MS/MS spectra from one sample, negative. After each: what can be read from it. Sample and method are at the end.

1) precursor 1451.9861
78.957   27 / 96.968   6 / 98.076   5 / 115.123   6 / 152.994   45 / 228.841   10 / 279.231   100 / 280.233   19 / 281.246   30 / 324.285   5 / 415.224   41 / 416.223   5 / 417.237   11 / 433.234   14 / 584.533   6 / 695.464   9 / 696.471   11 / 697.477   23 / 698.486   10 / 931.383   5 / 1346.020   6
Best ion formula, uncertain: C81H145O17P2-. (p = 0.66). Retention 968 s. Collision energy 25.
Peak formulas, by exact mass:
- 417.237 C21H38O6P-
- 281.246 C18H33O2-
- 279.231 C18H31O2-
- 152.994 C3H6O5P-
- 96.968 H2O4P-

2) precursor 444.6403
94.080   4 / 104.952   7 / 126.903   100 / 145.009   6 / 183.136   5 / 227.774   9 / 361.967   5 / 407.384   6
Reads as inorganic or metal-containing ion. A better scan would help confirm this. (p = 0.78). Retention 969 s. Collision energy 25.

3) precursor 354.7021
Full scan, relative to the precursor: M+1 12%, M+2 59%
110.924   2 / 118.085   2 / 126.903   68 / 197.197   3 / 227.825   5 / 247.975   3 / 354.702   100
Reads as inorganic or metal-containing ion. (p = 0.65). Retention 969 s. Collision energy 25.

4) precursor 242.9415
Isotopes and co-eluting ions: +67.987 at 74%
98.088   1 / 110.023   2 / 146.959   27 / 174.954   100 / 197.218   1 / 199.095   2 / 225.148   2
Reads as inorganic or metal-containing ion. A better scan would help confirm this. (p = 0.78). Retention 970 s. Collision energy 25.

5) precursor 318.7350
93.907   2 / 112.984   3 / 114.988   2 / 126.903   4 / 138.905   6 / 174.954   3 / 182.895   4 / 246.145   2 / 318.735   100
Reads as inorganic or metal-containing ion. (p = 0.80). Retention 969 s. Collision energy 25.

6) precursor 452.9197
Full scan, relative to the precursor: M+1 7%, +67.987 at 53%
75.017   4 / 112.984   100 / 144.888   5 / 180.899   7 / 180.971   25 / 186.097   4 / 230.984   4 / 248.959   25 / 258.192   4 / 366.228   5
Reads as inorganic or metal-containing ion. (p = 0.80). Retention 970 s. Collision energy 25.

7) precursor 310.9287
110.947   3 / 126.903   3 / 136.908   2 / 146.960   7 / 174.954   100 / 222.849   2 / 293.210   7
Reads as inorganic or metal-containing ion. (p = 0.80) The spectrum may be mixed. Retention 968 s. Collision energy 25.

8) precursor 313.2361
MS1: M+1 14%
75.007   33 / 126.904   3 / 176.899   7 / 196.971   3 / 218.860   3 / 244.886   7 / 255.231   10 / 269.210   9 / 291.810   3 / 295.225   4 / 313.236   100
Best ion formula, uncertain: C18H33O4-. Retention 970 s. Collision energy 25.

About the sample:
Organism or sample type: Mus musculus
Mass spectrometer: Thermo Q Exactive Plus Orbitrap
Material: liver
Genotype: LBP overexpression knock-in (LBP KI/KI)
Method: negative mode, reversed phase C18
Treatment: normal diet
Time: 16 weeks
Sample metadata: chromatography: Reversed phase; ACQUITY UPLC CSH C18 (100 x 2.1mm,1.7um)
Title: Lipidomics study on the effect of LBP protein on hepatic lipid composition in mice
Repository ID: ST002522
